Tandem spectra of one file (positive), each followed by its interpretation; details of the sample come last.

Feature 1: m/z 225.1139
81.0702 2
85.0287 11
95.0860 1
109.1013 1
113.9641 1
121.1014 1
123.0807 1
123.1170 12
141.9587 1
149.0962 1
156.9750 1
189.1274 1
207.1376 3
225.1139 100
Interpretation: Small ions: 149.0962 C10H13O+, 123.1170 C9H15+, 123.0807 C8H11O+, 121.1014 C9H13+, 109.1013 C8H13+, 95.0860 C7H11+, 85.0287 C4H5O2+, 81.0702 C6H9+. No formula scored well. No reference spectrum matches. RT = 273 s

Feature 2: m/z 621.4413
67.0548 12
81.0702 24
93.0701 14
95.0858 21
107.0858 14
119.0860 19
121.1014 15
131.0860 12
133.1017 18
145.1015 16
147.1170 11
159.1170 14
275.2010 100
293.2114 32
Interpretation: Small ions: 159.1170 C12H15+, 147.1170 C11H15+, 145.1015 C11H13+, 133.1017 C10H13+, 131.0860 C10H11+, 121.1014 C9H13+, 119.0860 C9H11+, 107.0858 C8H11+, 95.0858 C7H11+, 93.0701 C7H9+, 81.0702 C6H9+, 67.0548 C5H7+. No formula scored well. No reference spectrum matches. RT = 466 s

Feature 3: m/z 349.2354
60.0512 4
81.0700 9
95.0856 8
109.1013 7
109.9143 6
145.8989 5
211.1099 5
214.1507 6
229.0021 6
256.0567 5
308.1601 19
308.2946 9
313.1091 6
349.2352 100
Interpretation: Ion formula probably C19H34NaO4+. Another ion of the same compound would help confirm this. RT = 677 s

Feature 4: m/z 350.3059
57.0705 14 C4H9+
67.0547 12 C5H7+
69.0703 13 C5H9+
71.0858 11 C5H11+
81.0702 18 C6H9+
93.0701 10 C7H9+
95.0857 16 C7H11+
107.0856 13 C8H11+
109.1015 11 C8H13+
121.1016 11 C9H13+
309.2036 100
309.2983 10
333.2787 65 C22H37O2+ (loss of NH3)
350.3069 20 precursor
Interpretation: Ion formula probably C22H40NO2+. RT = 691 s.
Possible structures for C22H36O2 [M+NH4]+ (probability): 0.12 Ganaxolone, CC(=O)C1CCC2C3CCC4CC(C)(O)CCC4(C)C3CCC12C; 0.04 10-[3]-ladderane-decanoic acid, O=C(O)CCCCCCCCCC1CCC2C(C1)C1C3CCC3C21; 0.84 none of these

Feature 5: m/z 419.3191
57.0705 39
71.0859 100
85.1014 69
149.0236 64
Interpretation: Candidate ion formulas, none certain: C23H47O4S+ (score 0.64, explains 79%). Top candidate: [M+H]+ of C23H46O4S. Assuming C23H47O4S+: assigned ions: 85.1014 C6H13+, 71.0859 C5H11+, 57.0705 C4H9+. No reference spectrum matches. RT = 845 s

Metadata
MS platform: Q Exactive
Run details: extract: methanol-water 1:1; method: reverse phase C18, positive ESI, Q Exactive; material: Burger
Project: Burger ingredients common human diet
Keywords: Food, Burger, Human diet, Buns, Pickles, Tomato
